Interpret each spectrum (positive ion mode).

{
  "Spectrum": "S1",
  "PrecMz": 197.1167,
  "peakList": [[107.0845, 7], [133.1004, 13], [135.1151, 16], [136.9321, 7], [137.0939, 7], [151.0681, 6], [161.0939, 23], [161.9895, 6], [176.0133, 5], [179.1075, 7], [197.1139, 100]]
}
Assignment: Precursor loses CH2O2 + H2O to 133.1004. Small ions: 133.1004 C10H13+, 107.0845 C8H11+. RT 2.8 min.

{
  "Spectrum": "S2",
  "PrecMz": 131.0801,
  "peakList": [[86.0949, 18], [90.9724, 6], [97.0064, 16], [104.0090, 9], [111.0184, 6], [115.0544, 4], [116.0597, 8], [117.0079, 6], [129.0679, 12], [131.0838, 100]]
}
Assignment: Unassigned. RT 3.2 min.

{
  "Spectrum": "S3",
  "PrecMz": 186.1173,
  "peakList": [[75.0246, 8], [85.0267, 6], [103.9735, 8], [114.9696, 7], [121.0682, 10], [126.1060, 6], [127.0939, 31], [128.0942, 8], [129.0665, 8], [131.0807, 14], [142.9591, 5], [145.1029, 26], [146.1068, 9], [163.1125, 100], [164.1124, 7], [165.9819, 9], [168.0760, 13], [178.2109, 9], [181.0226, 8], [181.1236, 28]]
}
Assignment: No confident match or formula. RT 3.6 min.

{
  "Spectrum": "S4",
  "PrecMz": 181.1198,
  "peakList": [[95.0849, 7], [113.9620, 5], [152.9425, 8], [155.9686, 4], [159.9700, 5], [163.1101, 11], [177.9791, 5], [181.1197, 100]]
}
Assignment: C9H18NaO2+; most likely C9H18O2 as [M+Na]+. No structure assigned. RT 4.1 min.

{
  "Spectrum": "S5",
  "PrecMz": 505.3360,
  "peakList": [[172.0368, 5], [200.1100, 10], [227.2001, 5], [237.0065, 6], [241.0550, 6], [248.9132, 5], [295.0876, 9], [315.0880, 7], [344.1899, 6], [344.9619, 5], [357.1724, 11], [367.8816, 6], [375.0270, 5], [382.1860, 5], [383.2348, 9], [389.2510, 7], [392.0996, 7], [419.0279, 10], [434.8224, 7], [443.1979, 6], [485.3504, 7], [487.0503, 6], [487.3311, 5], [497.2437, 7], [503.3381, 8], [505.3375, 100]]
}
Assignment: Best ion formula, uncertain: C26H49O9+. A better scan would help confirm this. RT 4.3 min.

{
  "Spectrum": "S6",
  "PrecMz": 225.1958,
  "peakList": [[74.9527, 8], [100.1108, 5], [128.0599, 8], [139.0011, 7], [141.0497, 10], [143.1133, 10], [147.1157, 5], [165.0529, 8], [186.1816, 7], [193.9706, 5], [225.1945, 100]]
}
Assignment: Best ion formula, uncertain: C13H25N2O+. RT 4.5 min.

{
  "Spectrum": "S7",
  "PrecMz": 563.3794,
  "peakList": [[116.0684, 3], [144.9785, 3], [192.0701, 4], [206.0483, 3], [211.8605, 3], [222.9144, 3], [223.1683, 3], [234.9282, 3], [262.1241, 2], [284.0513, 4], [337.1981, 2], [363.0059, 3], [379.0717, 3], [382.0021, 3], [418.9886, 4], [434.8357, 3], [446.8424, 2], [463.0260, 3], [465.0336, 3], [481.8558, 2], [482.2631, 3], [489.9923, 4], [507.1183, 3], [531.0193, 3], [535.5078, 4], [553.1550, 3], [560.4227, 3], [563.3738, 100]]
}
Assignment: Best ion formula, uncertain: C27H56NaO10+. This ion alone may not settle the call. RT 4.7 min.

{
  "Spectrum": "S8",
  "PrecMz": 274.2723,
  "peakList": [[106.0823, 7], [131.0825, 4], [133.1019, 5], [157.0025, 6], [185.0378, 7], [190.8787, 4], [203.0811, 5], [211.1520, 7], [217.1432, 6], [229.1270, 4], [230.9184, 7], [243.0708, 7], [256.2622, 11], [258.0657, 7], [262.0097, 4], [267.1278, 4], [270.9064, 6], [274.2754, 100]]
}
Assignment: Composition C16H36NO2+; not identified further. A better scan would help confirm this. RT 5.1 min.

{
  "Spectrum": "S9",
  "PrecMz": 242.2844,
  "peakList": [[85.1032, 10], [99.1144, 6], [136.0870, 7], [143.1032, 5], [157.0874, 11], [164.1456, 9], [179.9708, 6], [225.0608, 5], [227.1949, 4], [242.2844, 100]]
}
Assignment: Best ion formula, uncertain: C16H36N+. RT 5.2 min.

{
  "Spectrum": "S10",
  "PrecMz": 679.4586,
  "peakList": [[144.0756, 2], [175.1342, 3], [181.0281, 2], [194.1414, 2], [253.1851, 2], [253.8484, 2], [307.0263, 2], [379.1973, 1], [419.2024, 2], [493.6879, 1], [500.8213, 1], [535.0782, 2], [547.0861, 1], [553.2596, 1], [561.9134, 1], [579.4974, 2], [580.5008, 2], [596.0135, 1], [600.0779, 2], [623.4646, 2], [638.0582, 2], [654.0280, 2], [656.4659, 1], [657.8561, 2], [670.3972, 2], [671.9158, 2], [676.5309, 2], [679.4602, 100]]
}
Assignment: Composition C33H68NaO12+; not identified further. This ion alone may not settle the call. RT 5.3 min.

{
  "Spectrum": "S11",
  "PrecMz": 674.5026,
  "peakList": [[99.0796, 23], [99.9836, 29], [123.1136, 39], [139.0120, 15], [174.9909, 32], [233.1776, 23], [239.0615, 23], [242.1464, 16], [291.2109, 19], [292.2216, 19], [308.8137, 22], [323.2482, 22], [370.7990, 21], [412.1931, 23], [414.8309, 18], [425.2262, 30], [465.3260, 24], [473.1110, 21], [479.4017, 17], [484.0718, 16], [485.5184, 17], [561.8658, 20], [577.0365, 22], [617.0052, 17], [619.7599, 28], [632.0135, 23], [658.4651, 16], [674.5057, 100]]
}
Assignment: Composition C33H72NO12+; not identified further. A better scan would help confirm this. Much of the strong signal is not assigned to this ion. RT 5.3 min.

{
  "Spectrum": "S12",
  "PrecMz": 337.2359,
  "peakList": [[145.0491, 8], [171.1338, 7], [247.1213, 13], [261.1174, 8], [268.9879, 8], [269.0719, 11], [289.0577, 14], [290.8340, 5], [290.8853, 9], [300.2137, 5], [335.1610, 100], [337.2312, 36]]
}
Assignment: Best ion formula, uncertain: C20H33O4+. A better scan would help confirm this. Much of the strong signal is not assigned to this ion. RT 5.5 min.

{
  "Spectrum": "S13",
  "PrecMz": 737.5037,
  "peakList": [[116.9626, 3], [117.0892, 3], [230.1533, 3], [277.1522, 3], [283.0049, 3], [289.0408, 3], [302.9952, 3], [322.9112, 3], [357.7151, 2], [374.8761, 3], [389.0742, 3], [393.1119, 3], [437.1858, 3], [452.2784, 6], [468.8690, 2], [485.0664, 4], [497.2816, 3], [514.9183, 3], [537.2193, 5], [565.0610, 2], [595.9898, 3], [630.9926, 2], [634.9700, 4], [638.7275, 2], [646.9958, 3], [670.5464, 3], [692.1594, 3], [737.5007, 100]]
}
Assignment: Composition C36H74NaO13+; not identified further. This ion alone may not settle the call. RT 5.5 min.

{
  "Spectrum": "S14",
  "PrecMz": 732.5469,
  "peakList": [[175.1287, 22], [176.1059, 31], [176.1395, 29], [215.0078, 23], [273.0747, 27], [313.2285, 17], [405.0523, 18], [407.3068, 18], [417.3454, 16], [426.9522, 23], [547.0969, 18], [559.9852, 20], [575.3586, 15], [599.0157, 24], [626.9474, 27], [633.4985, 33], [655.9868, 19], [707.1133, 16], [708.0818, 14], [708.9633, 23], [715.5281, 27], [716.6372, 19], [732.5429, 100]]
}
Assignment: Best ion formula, uncertain: C36H78NO13+. A better scan would help confirm this. RT 5.6 min.

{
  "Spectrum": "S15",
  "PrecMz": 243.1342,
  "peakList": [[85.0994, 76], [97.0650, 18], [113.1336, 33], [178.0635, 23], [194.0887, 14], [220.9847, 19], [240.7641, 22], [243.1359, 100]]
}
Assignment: Best ion formula, uncertain: C14H20NaO2+. A better scan would help confirm this. RT 5.7 min.

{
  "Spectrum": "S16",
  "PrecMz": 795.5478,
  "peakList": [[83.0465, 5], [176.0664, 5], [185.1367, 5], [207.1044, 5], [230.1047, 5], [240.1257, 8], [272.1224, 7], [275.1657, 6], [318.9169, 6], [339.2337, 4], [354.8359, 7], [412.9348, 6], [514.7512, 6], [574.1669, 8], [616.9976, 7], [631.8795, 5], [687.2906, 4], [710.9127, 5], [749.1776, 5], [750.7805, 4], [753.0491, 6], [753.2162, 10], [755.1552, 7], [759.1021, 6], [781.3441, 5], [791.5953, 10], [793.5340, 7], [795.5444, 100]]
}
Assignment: Best ion formula, uncertain: C39H80NaO14+. This ion alone may not settle the call. RT 5.8 min.

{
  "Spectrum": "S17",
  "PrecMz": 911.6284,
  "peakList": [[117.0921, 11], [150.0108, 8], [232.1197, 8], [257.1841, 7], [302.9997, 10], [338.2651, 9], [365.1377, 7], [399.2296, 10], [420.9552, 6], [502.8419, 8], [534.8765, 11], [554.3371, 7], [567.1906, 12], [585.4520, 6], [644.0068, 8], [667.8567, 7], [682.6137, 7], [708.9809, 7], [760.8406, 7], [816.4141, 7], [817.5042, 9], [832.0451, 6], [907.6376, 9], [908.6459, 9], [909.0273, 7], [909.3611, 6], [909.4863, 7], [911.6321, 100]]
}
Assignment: Best ion formula, uncertain: C45H92NaO16+. This ion alone may not settle the call. RT 6.3 min.

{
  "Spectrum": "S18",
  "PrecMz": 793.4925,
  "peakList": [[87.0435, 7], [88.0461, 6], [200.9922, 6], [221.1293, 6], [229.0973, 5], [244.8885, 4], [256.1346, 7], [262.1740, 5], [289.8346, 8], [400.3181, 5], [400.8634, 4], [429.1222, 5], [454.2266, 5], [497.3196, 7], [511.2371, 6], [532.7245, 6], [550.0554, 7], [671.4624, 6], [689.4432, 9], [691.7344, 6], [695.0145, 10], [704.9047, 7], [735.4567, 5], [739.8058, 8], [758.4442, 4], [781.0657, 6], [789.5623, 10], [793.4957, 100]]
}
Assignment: Composition C38H74NaO15+; not identified further. This ion alone may not settle the call. RT 6.7 min.

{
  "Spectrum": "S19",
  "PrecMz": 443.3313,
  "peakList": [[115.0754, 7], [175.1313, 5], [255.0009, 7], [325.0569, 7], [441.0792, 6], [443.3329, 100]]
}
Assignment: Best ion formula, uncertain: C23H48NaO6+. This ion alone may not settle the call. RT 6.7 min.

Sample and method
Mass spectrometer: maXis
Study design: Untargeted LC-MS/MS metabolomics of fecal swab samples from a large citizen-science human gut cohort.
Run type: blank
Dataset: AmericanGut3K dataset
MassIVE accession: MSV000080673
